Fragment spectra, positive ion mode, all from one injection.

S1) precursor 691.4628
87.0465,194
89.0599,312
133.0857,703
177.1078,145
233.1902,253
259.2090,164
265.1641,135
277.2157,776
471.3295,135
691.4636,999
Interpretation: Likely formula C36H66O12 ([M+H]+, ion C36H67O12+). Retention time: 7.7 min.
Peak assignments: 691.4636 C36H67O12+ (precursor); 471.3295 C26H47O7+; 277.2157 C18H29O2+; 265.1641 C12H25O6+; 89.0599 C4H9O2+
Candidates for C36H66O12 [M+H]+, with the chance of each: CCCCCCCCc1ccc(OCCOCCOCCOCCOCCOCCOCCOCCOCCOCCOCCO)cc1: 29%; Octoxynol-11, CC(C)(C)CC(C)(C)c1ccc(OCCOCCOCCOCCOCCOCCOCCOCCOCCOCCOCCO)cc1: 29%; not listed: 42%

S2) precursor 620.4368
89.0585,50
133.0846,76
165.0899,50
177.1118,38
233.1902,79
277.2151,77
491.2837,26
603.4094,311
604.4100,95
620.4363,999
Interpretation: Tentatively Igepal CA, CC(C)(C)CC(C)(C)c1ccc(OCCOCCOCCOCCOCCOCCOCCOCCOCCO)cc1 (C32H58O10, [M+NH4]+). Class: Benzene and substituted derivatives. Retention time: 8.0 min.
Peak assignments: 620.4363 C32H62NO10+ (precursor); 603.4094 C32H59O10+ (loss of NH3); 491.2837 C24H43O10+; 277.2151 C18H29O2+; 89.0585 C4H9O2+
Candidates for C32H58O10 [M+NH4]+, with the chance of each: Igepal CA, CC(C)(C)CC(C)(C)c1ccc(OCCOCCOCCOCCOCCOCCOCCOCCOCCO)cc1: 58%; CCCCCCCCc1ccc(OCCOCCOCCOCCOCCOCCOCCOCCOCCO)cc1: 13%; not listed: 29%

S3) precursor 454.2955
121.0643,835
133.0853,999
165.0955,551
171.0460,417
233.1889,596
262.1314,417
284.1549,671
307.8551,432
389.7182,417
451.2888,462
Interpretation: Best ion formula, uncertain: C28H40NO4+. Some main peaks are unassigned, so the spectrum may be mixed. Retention time: 7.9 min.

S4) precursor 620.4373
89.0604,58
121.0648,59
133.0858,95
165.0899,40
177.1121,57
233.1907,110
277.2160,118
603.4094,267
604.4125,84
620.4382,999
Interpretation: Tentatively Igepal CA, CC(C)(C)CC(C)(C)c1ccc(OCCOCCOCCOCCOCCOCCOCCOCCOCCO)cc1 (C32H58O10, [M+NH4]+). Class: Benzene and substituted derivatives. Retention time: 8.0 min.
Peak assignments: 620.4382 C32H62NO10+ (precursor); 603.4094 C32H59O10+ (loss of NH3); 277.2160 C18H29O2+; 121.0648 C8H9O+; 89.0604 C4H9O2+
Candidates for C32H58O10 [M+NH4]+, with the chance of each: Igepal CA, CC(C)(C)CC(C)(C)c1ccc(OCCOCCOCCOCCOCCOCCOCCOCCOCCO)cc1: 58%; CCCCCCCCc1ccc(OCCOCCOCCOCCOCCOCCOCCOCCOCCO)cc1: 13%; not listed: 29%

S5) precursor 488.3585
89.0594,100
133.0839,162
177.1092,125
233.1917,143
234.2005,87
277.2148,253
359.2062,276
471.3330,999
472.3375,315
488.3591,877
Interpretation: [M+NH4]+ of C26H46O7, probably CC(C)(C)CC(C)(C)c1ccc(OCCOCCOCCOCCOCCOCCO)cc1. Class: Benzene and substituted derivatives. A better scan would help confirm this. Retention time: 8.1 min.
Peak assignments: 488.3591 C26H50NO7+ (precursor); 471.3330 C26H47O7+ (loss of NH3); 359.2062 C18H31O7+ (*c1ccc(OCCOCCOCCOCCOCCOCCO)cc1)
Candidates for C26H46O7 [M+NH4]+, with the chance of each: CC(C)(C)CC(C)(C)c1ccc(OCCOCCOCCOCCOCCOCCO)cc1: 73%; not listed: 27%

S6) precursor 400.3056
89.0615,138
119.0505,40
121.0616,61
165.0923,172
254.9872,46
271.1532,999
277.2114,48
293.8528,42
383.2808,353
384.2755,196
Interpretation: Ion formula C22H42NO5+; adduct and structure open. A better scan would help confirm this. Retention time: 7.7 min.
Peak assignments: 384.2755 C21H38NO5+ (loss of CH4); 383.2808 C22H39O5+ (loss of NH3); 271.1532 C14H23O5+

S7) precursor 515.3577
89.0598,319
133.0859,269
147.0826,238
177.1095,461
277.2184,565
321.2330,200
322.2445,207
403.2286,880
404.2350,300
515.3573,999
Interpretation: Best ion formula, uncertain: C28H51O8+. A better scan would help confirm this. Retention time: 7.7 min.

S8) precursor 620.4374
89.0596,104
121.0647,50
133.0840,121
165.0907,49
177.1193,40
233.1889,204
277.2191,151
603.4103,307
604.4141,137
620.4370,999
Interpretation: Tentatively Igepal CA, CC(C)(C)CC(C)(C)c1ccc(OCCOCCOCCOCCOCCOCCOCCOCCOCCO)cc1 (C32H58O10, [M+NH4]+). Class: Benzene and substituted derivatives. Retention time: 8.0 min.
Peak assignments: 620.4370 C32H62NO10+ (precursor); 603.4103 C32H59O10+ (loss of NH3); 121.0647 C8H9O+; 89.0596 C4H9O2+
Candidates for C32H58O10 [M+NH4]+, with the chance of each: Igepal CA, CC(C)(C)CC(C)(C)c1ccc(OCCOCCOCCOCCOCCOCCOCCOCCOCCO)cc1: 57%; CCCCCCCCc1ccc(OCCOCCOCCOCCOCCOCCOCCOCCOCCO)cc1: 13%; not listed: 30%

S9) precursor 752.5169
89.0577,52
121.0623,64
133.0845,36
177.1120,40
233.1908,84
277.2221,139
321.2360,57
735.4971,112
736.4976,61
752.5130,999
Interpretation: Best ion formula, uncertain: C38H74NO13+. A better scan would help confirm this. Retention time: 8.1 min.

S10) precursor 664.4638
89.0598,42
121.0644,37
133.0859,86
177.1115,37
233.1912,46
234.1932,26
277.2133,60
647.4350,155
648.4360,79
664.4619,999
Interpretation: Tentatively Oxtoxynol-10, CC(C)(C)CC(C)(C)c1ccc(OCCOCCOCCOCCOCCOCCOCCOCCOCCOCCO)cc1 (C34H62O11, [M+NH4]+). Class: Benzene and substituted derivatives. Retention time: 8.1 min.
Peak assignments: 664.4619 C34H66NO11+ (precursor); 647.4350 C34H63O11+ (loss of NH3); 277.2133 C18H29O2+; 121.0644 C8H9O+; 89.0598 C4H9O2+
Candidates for C34H62O11 [M+NH4]+, with the chance of each: Oxtoxynol-10, CC(C)(C)CC(C)(C)c1ccc(OCCOCCOCCOCCOCCOCCOCCOCCOCCOCCO)cc1: 59%; CCCCCCCCc1ccc(OCCOCCOCCOCCOCCOCCOCCOCCOCCOCCO)cc1: 10%; CCCCCC(C)(C)c1ccc(OCCOCCOCCOCCOCCOCCOCCOCCOCCOCCO)cc1: 4%; not listed: 27%

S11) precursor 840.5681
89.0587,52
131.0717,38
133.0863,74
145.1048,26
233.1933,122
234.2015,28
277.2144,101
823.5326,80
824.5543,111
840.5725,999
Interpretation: Ion formula C42H82NO15+; adduct and structure open. A better scan would help confirm this. Retention time: 7.7 min.

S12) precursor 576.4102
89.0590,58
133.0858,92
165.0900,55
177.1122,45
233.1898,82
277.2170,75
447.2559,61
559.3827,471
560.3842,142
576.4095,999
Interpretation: [M+NH4]+ of C30H54O9, probably Anapoe-X-114, CC(C)(C)CC(C)(C)c1ccc(OCCOCCOCCOCCOCCOCCOCCOCCO)cc1. Class: Benzene and substituted derivatives. Retention time: 8.1 min.
Peak assignments: 576.4095 C30H58NO9+ (precursor); 559.3827 C30H55O9+ (loss of NH3); 447.2559 C22H39O9+ (*c1ccc(OCCOCCOCCOCCOCCOCCOCCOCCO)cc1); 277.2170 C18H29O2+ (*CCOCCOc1ccc(C(C)(C)CC(C)(C)C)cc1); 89.0590 C4H9O2+ (*CCOCCO)
Candidates for C30H54O9 [M+NH4]+, with the chance of each: Anapoe-X-114, CC(C)(C)CC(C)(C)c1ccc(OCCOCCOCCOCCOCCOCCOCCOCCO)cc1: 74%; CCCCCCCCc1ccc(OCCOCCOCCOCCOCCOCCOCCOCCO)cc1: 4%; not listed: 22%

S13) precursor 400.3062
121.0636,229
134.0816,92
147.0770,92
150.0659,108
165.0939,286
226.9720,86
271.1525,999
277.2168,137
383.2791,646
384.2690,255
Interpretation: Ion formula C22H42NO5+; adduct and structure open. A better scan would help confirm this. Retention time: 7.8 min.
Peak assignments: 383.2791 C22H39O5+ (loss of NH3); 271.1525 C14H23O5+; 134.0816 C5H12NO3+; 121.0636 C8H9O+

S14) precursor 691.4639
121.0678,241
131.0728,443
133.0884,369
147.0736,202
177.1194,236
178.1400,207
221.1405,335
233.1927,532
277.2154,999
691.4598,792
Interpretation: Best ion formula, uncertain: C36H67O12+. A better scan would help confirm this. Retention time: 7.8 min.

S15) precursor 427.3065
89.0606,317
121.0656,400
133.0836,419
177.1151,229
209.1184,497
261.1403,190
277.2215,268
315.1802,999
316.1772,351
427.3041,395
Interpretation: Best ion formula, uncertain: C24H43O6+. This ion alone may not settle the call. Retention time: 7.8 min.

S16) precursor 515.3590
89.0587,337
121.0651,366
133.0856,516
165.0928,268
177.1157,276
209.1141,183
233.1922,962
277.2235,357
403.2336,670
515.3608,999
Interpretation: Best ion formula, uncertain: C28H51O8+. A better scan would help confirm this. Retention time: 7.7 min.

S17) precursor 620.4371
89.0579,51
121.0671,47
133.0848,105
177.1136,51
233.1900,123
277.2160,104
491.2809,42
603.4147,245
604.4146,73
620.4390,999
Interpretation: Ion formula C32H62NO10+; adduct and structure open. Class: Benzene and substituted derivatives. Retention time: 8.0 min.
Peak assignments: 620.4390 C32H62NO10+ (precursor); 491.2809 C24H43O10+; 277.2160 C18H29O2+; 89.0579 C4H9O2+

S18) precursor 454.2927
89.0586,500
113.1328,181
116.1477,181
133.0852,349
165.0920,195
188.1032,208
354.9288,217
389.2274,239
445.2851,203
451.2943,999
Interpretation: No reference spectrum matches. No formula scored well. Fragments with one fitting formula: 113.1328 C8H17+, 89.0586 C4H9O2+. Commonly read as 89.0586 (polyethylene glycol unit), though other structures fit. Retention time: 8.0 min.

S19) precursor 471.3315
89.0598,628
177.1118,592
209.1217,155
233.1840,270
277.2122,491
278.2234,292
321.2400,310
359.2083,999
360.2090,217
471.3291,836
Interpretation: Best ion formula, uncertain: C26H47O7+. Retention time: 7.7 min.
Peak assignments: 471.3291 C26H47O7+ (precursor); 359.2083 C18H31O7+; 321.2400 C20H33O3+
Candidates for C26H46O7 [M+H]+, with the chance of each: CCCCCCCCc1ccc(OCCOCCOCCOCCOCCOCCO)cc1: 15%; CCCCCCCCOCCOCCOCCOCCOCCOCCOc1ccccc1: 7%; CC(C)(C)CC(C)(C)c1ccc(OCCOCCOCCOCCOCCOCCO)cc1: 6%; CC(C)CCCCCc1ccccc1OCCOCCOCCOCCOCCOCCO: 6%; not listed: 66%

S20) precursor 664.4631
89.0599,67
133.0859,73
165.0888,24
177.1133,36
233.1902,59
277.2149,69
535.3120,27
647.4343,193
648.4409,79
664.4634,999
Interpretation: Tentatively Oxtoxynol-10, CC(C)(C)CC(C)(C)c1ccc(OCCOCCOCCOCCOCCOCCOCCOCCOCCOCCO)cc1 (C34H62O11, [M+NH4]+). Class: Benzene and substituted derivatives. Retention time: 8.0 min.
Peak assignments: 664.4634 C34H66NO11+ (precursor); 647.4343 C34H63O11+ (loss of NH3); 535.3120 C26H47O11+; 277.2149 C18H29O2+; 89.0599 C4H9O2+
Candidates for C34H62O11 [M+NH4]+, with the chance of each: Oxtoxynol-10, CC(C)(C)CC(C)(C)c1ccc(OCCOCCOCCOCCOCCOCCOCCOCCOCCOCCO)cc1: 58%; CCCCCCCCc1ccc(OCCOCCOCCOCCOCCOCCOCCOCCOCCOCCO)cc1: 10%; CCCCCC(C)(C)c1ccc(OCCOCCOCCOCCOCCOCCOCCOCCOCCOCCO)cc1: 4%; not listed: 28%

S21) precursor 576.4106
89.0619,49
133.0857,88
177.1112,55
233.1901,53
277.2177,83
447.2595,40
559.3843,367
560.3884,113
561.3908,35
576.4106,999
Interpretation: [M+NH4]+ of C30H54O9, probably Anapoe-X-114, CC(C)(C)CC(C)(C)c1ccc(OCCOCCOCCOCCOCCOCCOCCOCCO)cc1. Class: Benzene and substituted derivatives. Retention time: 8.1 min.
Peak assignments: 576.4106 C30H58NO9+ (precursor); 559.3843 C30H55O9+ (loss of NH3); 447.2595 C22H39O9+ (*c1ccc(OCCOCCOCCOCCOCCOCCOCCOCCO)cc1); 277.2177 C18H29O2+ (*CCOCCOc1ccc(C(C)(C)CC(C)(C)C)cc1)
Candidates for C30H54O9 [M+NH4]+, with the chance of each: Anapoe-X-114, CC(C)(C)CC(C)(C)c1ccc(OCCOCCOCCOCCOCCOCCOCCOCCO)cc1: 74%; CCCCCCCCc1ccc(OCCOCCOCCOCCOCCOCCOCCOCCO)cc1: 4%; not listed: 22%

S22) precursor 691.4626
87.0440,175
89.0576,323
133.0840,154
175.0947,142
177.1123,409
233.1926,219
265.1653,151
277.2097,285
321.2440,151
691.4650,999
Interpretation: Best ion formula, uncertain: C36H67O12+. A better scan would help confirm this. Retention time: 7.8 min.

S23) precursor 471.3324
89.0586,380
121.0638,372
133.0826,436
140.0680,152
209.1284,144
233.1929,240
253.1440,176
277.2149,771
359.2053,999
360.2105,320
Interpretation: Best ion formula, uncertain: C26H47O7+. A better scan would help confirm this. Retention time: 7.8 min.
Peak assignments: 359.2053 C18H31O7+; 277.2149 C18H29O2+; 253.1440 C14H21O4+; 121.0638 C8H9O+
Candidates for C26H46O7 [M+H]+, with the chance of each: CC(C)(C)CC(C)(C)c1ccc(OCCOCCOCCOCCOCCOCCO)cc1: 15%; CCCCCCCCc1ccc(OCCOCCOCCOCCOCCOCCO)cc1: 7%; CCCCCCCCOCCOCCOCCOCCOCCOCCOc1ccccc1: 5%; CC(C)CCCCCc1ccccc1OCCOCCOCCOCCOCCOCCO: 4%; not listed: 69%

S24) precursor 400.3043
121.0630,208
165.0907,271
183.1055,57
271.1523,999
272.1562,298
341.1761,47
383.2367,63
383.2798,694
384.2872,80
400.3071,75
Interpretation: Best ion formula, uncertain: C22H42NO5+. Retention time: 7.8 min.
Peak assignments: 400.3071 C22H42NO5+ (precursor); 383.2798 C22H39O5+ (loss of NH3); 271.1523 C14H23O5+; 121.0630 C8H9O+

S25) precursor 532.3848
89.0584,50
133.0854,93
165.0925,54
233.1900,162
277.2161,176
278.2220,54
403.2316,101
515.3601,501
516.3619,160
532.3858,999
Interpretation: [M+NH4]+ of C28H50O8, probably CC(C)(C)CC(C)(C)c1ccc(OCCOCCOCCOCCOCCOCCOCCO)cc1. Retention time: 8.1 min.
Peak assignments: 532.3858 C28H54NO8+ (precursor); 515.3601 C28H51O8+ (loss of NH3); 403.2316 C20H35O8+ (*c1ccc(OCCOCCOCCOCCOCCOCCOCCO)cc1); 277.2161 C18H29O2+ (*CCOCCOc1ccc(C(C)(C)CC(C)(C)C)cc1)
Candidates for C28H50O8 [M+NH4]+, with the chance of each: CC(C)(C)CC(C)(C)c1ccc(OCCOCCOCCOCCOCCOCCOCCO)cc1: 74%; CCCCCC(C)(C)c1ccc(OCCOCCOCCOCCOCCOCCOCCO)cc1: 4%; not listed: 22%

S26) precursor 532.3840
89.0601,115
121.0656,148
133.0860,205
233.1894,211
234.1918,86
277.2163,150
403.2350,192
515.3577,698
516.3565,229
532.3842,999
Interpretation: [M+NH4]+ of C28H50O8, probably CC(C)(C)CC(C)(C)c1ccc(OCCOCCOCCOCCOCCOCCOCCO)cc1. Class: Benzene and substituted derivatives. Retention time: 8.1 min.
Peak assignments: 532.3842 C28H54NO8+ (precursor); 515.3577 C28H51O8+ (loss of NH3); 403.2350 C20H35O8+ (*c1ccc(OCCOCCOCCOCCOCCOCCOCCO)cc1); 277.2163 C18H29O2+ (*CCOCCOc1ccc(C(C)(C)CC(C)(C)C)cc1); 121.0656 C8H9O+
Candidates for C28H50O8 [M+NH4]+, with the chance of each: CC(C)(C)CC(C)(C)c1ccc(OCCOCCOCCOCCOCCOCCOCCO)cc1: 75%; CCCCCC(C)(C)c1ccc(OCCOCCOCCOCCOCCOCCOCCO)cc1: 4%; not listed: 21%

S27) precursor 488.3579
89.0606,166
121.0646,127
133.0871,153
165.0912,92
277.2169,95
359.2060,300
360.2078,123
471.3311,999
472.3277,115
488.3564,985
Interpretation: [M+NH4]+ of C26H46O7, probably CC(C)(C)CC(C)(C)c1ccc(OCCOCCOCCOCCOCCOCCO)cc1. Class: Benzene and substituted derivatives. A better scan would help confirm this. Retention time: 8.1 min.
Peak assignments: 488.3564 C26H50NO7+ (precursor); 472.3277 C25H46NO7+ (loss of CH4); 471.3311 C26H47O7+ (loss of NH3); 359.2060 C18H31O7+ (*c1ccc(OCCOCCOCCOCCOCCOCCO)cc1); 121.0646 C8H9O+
Candidates for C26H46O7 [M+NH4]+, with the chance of each: CC(C)(C)CC(C)(C)c1ccc(OCCOCCOCCOCCOCCOCCO)cc1: 73%; not listed: 27%

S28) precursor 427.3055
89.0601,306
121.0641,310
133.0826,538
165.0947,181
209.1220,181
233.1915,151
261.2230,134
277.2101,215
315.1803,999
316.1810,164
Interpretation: Ion formula C24H43O6+; adduct and structure open. A better scan would help confirm this. Some main peaks are unassigned, so the spectrum may be mixed. Retention time: 7.8 min.

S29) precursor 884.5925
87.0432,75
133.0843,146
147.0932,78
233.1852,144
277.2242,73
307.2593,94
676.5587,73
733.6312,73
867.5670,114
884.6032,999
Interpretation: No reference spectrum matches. No formula scored well. Precursor loses NH3 to 867.5670. Fragments with one fitting formula: 87.0432 C4H7O2+. Retention time: 7.8 min.

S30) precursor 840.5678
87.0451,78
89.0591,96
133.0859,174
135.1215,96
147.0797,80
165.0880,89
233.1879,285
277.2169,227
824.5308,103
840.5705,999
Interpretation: Ion formula C42H82NO15+; adduct and structure open. A better scan would help confirm this. Retention time: 7.7 min.
Peak assignments: 840.5705 C42H82NO15+ (precursor); 824.5308 C41H78NO15+ (loss of CH4); 277.2169 C18H29O2+; 147.0797 C10H11O+; 89.0591 C4H9O2+; 87.0451 C4H7O2+

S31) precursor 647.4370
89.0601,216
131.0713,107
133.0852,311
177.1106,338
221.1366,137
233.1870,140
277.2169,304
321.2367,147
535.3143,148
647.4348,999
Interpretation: Best ion formula, uncertain: C34H63O11+. Retention time: 7.7 min.
Peak assignments: 647.4348 C34H63O11+ (precursor); 535.3143 C26H47O11+; 277.2169 C18H29O2+; 221.1366 C10H21O5+; 131.0713 C6H11O3+; 89.0601 C4H9O2+
Candidates for C34H62O11 [M+H]+, with the chance of each: Oxtoxynol-10, CC(C)(C)CC(C)(C)c1ccc(OCCOCCOCCOCCOCCOCCOCCOCCOCCOCCO)cc1: 14%; CC(C)(C)c1ccc(OCCOCCOCCOCCOCCOCCOCCOCCOCCOCCO)c(C(C)(C)C)c1: 13%; CCCCCCCCc1ccc(C(O)COCCOCCOCCOCCOCCOCCOCCOCCOCCO)cc1: 5%; CCCCCCCCc1ccc(OCCOCCOCCOCCOCCOCCOCCOCCOCCOCCO)cc1: 4%; not listed: 64%

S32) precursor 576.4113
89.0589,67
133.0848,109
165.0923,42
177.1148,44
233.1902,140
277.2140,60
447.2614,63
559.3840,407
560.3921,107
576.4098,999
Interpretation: [M+NH4]+ of C30H54O9, probably Anapoe-X-114, CC(C)(C)CC(C)(C)c1ccc(OCCOCCOCCOCCOCCOCCOCCOCCO)cc1. Class: Benzene and substituted derivatives. Retention time: 8.1 min.
Peak assignments: 576.4098 C30H58NO9+ (precursor); 559.3840 C30H55O9+ (loss of NH3); 447.2614 C22H39O9+ (*c1ccc(OCCOCCOCCOCCOCCOCCOCCOCCO)cc1); 277.2140 C18H29O2+ (*CCOCCOc1ccc(C(C)(C)CC(C)(C)C)cc1); 89.0589 C4H9O2+ (*CCOCCO)
Candidates for C30H54O9 [M+NH4]+, with the chance of each: Anapoe-X-114, CC(C)(C)CC(C)(C)c1ccc(OCCOCCOCCOCCOCCOCCOCCOCCO)cc1: 74%; CCCCCCCCc1ccc(OCCOCCOCCOCCOCCOCCOCCOCCO)cc1: 4%; not listed: 22%

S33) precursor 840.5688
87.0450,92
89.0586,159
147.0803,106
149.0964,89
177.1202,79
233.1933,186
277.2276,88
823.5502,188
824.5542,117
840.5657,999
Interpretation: Ion formula C42H82NO15+; adduct and structure open. A better scan would help confirm this. Retention time: 7.7 min.

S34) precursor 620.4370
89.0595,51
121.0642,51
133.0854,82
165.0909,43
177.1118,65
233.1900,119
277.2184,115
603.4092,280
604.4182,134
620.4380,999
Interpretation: Tentatively Igepal CA, CC(C)(C)CC(C)(C)c1ccc(OCCOCCOCCOCCOCCOCCOCCOCCOCCO)cc1 (C32H58O10, [M+NH4]+). Class: Benzene and substituted derivatives. Retention time: 8.0 min.
Peak assignments: 620.4380 C32H62NO10+ (precursor); 603.4092 C32H59O10+ (loss of NH3); 121.0642 C8H9O+; 89.0595 C4H9O2+
Candidates for C32H58O10 [M+NH4]+, with the chance of each: Igepal CA, CC(C)(C)CC(C)(C)c1ccc(OCCOCCOCCOCCOCCOCCOCCOCCOCCO)cc1: 58%; CCCCCCCCc1ccc(OCCOCCOCCOCCOCCOCCOCCOCCOCCO)cc1: 13%; not listed: 29%

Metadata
Species: Citrus sinensis
Instrument: maXis 4G
Sample: material: leaf; extract: ethanol (100%)
Data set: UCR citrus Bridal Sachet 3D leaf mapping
Tags: citrus, orange, HLB, greening, leaf
Accession: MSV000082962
